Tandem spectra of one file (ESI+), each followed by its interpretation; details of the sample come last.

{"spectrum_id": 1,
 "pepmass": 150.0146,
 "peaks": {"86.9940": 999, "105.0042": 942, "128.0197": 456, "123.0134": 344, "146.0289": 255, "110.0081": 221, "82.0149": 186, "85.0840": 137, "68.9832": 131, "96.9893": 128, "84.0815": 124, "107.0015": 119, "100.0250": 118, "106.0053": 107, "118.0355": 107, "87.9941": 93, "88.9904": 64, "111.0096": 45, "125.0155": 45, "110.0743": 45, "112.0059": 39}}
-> Reads as magnesium adduct ion (MgC4H7O3Na+). Retention 0.2 min.

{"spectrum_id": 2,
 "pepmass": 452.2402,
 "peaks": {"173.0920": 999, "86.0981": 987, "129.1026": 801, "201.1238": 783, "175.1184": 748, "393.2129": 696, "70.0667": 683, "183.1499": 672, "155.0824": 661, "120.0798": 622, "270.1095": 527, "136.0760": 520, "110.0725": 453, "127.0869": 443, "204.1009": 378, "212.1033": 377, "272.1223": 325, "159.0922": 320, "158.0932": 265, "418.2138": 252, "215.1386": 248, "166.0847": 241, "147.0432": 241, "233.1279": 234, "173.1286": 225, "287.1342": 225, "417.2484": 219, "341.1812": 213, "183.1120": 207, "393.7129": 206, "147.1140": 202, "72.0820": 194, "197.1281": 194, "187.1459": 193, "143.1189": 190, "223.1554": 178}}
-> By mass alone: 173.1286 C8H17N2O2+, 173.0920 C7H13N2O3+, 159.0922 C10H11N2+, 136.0760 C8H10NO+, 127.0869 C6H11N2O+. Commonly read as 159.0922 (tryptophan immonium), 136.0760 (tyrosine immonium), though other structures fit. No formula scored well. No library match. Retention 3.2 min.

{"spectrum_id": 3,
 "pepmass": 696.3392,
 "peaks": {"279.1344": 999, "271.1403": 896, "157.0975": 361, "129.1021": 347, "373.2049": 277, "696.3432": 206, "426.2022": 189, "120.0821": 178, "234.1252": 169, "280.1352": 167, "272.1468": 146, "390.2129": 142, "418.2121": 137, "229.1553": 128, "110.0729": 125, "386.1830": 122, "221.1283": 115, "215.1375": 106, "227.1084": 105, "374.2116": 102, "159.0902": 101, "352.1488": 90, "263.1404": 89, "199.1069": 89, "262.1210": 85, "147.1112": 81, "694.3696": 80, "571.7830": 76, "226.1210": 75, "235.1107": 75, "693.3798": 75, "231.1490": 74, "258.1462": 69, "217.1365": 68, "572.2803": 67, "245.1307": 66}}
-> By mass alone: 157.0975 C7H13N2O2+. No formula scored well. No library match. Retention 3.7 min.

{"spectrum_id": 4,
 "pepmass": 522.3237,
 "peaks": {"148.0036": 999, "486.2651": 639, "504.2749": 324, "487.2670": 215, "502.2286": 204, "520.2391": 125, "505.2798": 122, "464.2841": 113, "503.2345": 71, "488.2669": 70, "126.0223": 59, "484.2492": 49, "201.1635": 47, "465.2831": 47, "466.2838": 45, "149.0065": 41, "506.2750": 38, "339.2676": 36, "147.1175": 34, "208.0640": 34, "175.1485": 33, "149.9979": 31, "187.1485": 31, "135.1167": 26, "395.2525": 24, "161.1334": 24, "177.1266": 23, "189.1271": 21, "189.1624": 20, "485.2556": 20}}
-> Ion formula probably C29H48NO5S+. This spectrum alone may not be enough to confirm it. Some main peaks are unassigned, so the spectrum may be mixed. Retention 4.7 min.

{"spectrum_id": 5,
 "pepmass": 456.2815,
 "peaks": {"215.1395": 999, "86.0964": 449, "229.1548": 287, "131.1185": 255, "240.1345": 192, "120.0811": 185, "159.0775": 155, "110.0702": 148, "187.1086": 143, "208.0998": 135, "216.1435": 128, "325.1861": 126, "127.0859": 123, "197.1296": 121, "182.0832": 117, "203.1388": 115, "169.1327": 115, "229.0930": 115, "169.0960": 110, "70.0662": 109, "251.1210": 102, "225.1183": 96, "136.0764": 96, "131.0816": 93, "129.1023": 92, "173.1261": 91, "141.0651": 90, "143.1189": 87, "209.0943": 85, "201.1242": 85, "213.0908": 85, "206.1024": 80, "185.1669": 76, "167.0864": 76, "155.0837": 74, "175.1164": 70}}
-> Ion formula probably C21H38N5O6+. Retention 2.5 min.
Fragment ions: m/z 325.1861 C15H25N4O4+ | m/z 240.1345 C11H18N3O3+ | m/z 229.1548 C11H21N2O3+ | m/z 229.0930 C8H13N4O4+ | m/z 225.1183 C6H17N4O5+ | m/z 215.1395 C10H19N2O3+ | m/z 213.0908 C14H13O2+ | m/z 208.0998 C14H12N2+• | m/z 206.1024 C8H16NO5+ | m/z 203.1388 C9H19N2O3+ | m/z 201.1242 C9H17N2O3+ | m/z 187.1086 C8H15N2O3+ | m/z 182.0832 C12H10N2+• | m/z 169.1327 C9H17N2O+ | m/z 169.0960 C6H11N5O+• | m/z 167.0864 C13H11+ | m/z 141.0651 C6H9N2O2+ | m/z 136.0764 C8H10NO+ | m/z 131.1185 C6H15N2O+ | m/z 131.0816 C5H11N2O2+ | m/z 127.0859 C6H11N2O+ | m/z 86.0964 C5H12N+

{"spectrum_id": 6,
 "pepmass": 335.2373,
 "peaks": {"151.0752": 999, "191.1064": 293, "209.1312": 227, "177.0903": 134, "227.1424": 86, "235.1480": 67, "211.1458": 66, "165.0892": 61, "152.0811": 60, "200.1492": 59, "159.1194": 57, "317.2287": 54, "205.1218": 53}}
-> Ion formula probably C24H31O+. This scan alone may not settle the call. Some main peaks are unassigned, so the spectrum may be mixed. Retention 4.9 min.

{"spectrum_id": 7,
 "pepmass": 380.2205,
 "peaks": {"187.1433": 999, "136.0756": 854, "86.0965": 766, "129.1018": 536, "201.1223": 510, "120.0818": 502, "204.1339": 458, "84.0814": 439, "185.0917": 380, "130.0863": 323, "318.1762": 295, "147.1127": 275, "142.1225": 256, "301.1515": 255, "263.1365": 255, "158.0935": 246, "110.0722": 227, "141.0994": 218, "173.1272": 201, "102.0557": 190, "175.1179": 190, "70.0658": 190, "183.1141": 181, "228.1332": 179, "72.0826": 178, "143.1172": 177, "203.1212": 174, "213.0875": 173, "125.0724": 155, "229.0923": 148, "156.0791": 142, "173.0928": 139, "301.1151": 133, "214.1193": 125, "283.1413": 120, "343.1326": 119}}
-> By mass alone: 147.1127 C6H15N2O2+, 142.1225 C8H16NO+, 136.0756 C8H10NO+, 130.0863 C6H12NO2+, 86.0965 C5H12N+, 84.0814 C5H10N+. Commonly read as 136.0756 (tyrosine immonium), 84.0814 (lysine or pipecolate immonium), though other structures fit. No formula scored well. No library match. Retention 2.7 min.

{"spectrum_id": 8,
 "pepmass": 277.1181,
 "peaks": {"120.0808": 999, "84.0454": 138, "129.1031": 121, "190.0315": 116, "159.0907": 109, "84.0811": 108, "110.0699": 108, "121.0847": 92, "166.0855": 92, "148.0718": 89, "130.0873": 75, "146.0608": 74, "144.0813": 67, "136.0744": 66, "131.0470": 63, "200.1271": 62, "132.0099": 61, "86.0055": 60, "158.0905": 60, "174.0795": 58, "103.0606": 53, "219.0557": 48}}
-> Likely formula C14H16N2O4 ([M+H]+, ion C14H17N2O4+). Likely class: Carboxylic acids and derivatives. Retention 1.1 min.
Candidates for C14H18N2O5 [M+H-H2O]+, with the chance of each: 14% Glutamylphenylalanine, NC(CCC(=O)NC(Cc1ccccc1)C(=O)O)C(=O)O | 86% none of these
Fragment ions: m/z 166.0855 C9H12NO2+ | m/z 159.0907 C10H11N2+ | m/z 146.0608 C9H8NO+ | m/z 144.0813 C10H10N+ | m/z 84.0811 C5H10N+

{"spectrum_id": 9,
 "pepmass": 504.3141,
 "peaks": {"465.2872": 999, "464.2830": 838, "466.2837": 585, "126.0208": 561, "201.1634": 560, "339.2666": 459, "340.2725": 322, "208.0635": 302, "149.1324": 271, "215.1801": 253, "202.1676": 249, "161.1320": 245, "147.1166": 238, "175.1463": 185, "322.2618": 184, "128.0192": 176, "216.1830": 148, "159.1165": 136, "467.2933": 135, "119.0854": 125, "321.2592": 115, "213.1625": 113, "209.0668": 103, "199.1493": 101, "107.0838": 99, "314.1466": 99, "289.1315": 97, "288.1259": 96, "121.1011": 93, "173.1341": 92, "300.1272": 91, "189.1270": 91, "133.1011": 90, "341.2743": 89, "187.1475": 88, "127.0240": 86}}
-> By mass alone: 161.1320 C12H17+, 159.1165 C12H15+, 149.1324 C11H17+, 147.1166 C11H15+, 133.1011 C10H13+, 121.1011 C9H13+, 119.0854 C9H11+. No formula scored well. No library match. Retention 4.7 min.

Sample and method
Source: Mus musculus
Acquired on: impact
Run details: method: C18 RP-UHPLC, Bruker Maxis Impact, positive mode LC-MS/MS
Keywords: GNPS, Metabolomics, mus musculus
MassIVE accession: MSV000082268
